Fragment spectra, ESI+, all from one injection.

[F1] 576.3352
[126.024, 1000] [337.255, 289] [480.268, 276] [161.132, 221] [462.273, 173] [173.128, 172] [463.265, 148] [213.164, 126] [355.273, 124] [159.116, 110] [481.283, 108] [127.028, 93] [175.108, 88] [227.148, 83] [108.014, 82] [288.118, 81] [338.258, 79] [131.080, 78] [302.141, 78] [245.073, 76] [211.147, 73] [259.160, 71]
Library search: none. No formula scored well. Fragments with one fitting formula: 161.132 C12H17+, 159.116 C12H15+. Retention time: 256 s.

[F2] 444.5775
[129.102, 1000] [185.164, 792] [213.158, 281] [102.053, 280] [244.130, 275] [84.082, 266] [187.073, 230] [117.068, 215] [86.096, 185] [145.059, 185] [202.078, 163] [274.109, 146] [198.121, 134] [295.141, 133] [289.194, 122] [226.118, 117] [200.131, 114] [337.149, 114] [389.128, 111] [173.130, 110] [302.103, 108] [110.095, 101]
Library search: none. No formula scored well. Fragments with one fitting formula: 86.096 C5H12N+. Possible markers: 86.096 (leucine or isoleucine immonium). Retention time: 223 s.

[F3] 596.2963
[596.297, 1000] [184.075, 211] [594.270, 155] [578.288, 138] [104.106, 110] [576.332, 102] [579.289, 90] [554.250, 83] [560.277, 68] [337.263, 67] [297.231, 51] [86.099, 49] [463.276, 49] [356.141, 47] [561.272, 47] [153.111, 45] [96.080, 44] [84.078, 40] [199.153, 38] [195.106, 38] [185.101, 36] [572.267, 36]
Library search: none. No formula scored well. Neutral losses: H2O to 578.288, 2 H2O to 560.277, C3H6 to 554.250. Fragments with one fitting formula: 104.106 C5H14NO+, 96.080 C6H10N+. Possible markers: 104.106 (choline). Retention time: 295 s.

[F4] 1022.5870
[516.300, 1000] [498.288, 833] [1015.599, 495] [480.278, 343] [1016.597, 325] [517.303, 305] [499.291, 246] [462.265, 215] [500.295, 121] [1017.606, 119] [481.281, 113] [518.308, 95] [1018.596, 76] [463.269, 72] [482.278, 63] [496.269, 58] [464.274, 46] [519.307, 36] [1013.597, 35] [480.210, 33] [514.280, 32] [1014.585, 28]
Tentative composition C52H80N9O12+. Another ion of the same compound would help confirm this. Retention time: 263 s.

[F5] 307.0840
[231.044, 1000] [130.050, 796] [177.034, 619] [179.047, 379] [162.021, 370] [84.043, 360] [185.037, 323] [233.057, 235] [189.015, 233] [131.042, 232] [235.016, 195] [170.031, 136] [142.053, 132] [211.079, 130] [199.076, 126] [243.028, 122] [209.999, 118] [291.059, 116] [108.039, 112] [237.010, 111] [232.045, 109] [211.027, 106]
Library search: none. No formula scored well. Retention time: 91 s.

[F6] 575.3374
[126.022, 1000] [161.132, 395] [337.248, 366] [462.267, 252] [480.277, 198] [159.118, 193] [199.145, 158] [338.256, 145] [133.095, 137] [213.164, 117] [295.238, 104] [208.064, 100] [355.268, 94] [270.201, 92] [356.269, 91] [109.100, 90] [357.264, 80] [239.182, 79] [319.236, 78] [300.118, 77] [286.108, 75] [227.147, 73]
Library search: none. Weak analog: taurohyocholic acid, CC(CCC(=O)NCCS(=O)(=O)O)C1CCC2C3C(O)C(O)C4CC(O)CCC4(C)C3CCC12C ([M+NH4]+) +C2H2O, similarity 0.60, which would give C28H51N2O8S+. No formula scored well. Fragments with one fitting formula: 161.132 C12H17+, 109.100 C8H13+. Retention time: 246 s.

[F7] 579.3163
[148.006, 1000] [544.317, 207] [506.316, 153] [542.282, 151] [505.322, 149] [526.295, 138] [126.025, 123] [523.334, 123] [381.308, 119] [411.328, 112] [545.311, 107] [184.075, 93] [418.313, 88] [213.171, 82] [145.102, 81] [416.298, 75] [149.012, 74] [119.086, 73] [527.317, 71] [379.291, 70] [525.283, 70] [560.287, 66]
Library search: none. No formula scored well. Fragments with one fitting formula: 145.102 C11H13+, 119.086 C9H11+. Retention time: 294 s.

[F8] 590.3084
[184.073, 1000] [104.108, 280][C5H14NO+] [590.312, 117][C28H49NO10P+ (precursor)] [129.108, 64] [227.087, 53] [129.057, 51] [245.080, 48][C14H13O4+] [215.179, 47][C16H23+] [287.116, 47] [221.153, 46][C14H21O2+] [349.191, 44][C20H30O3P+] [191.068, 43] [229.120, 42][C8H22O5P+] [125.005, 40] [261.995, 40]
Tentative composition C28H49NO10P+. Retention time: 322 s.

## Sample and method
Organism or sample type: Mus musculus
Acquired on: maXis
Sample metadata: method: C18 reverse phase, ESI positive, maXis Impact HD; extract: methanol-water (7:3); treatment: gavage of Taurocholic acid; material: blood; background: antibiotic treated (ampicillin, vancomycin, neomycin, metronidazole); health: healthy
Dataset: Antibiotic Mice All Tissue
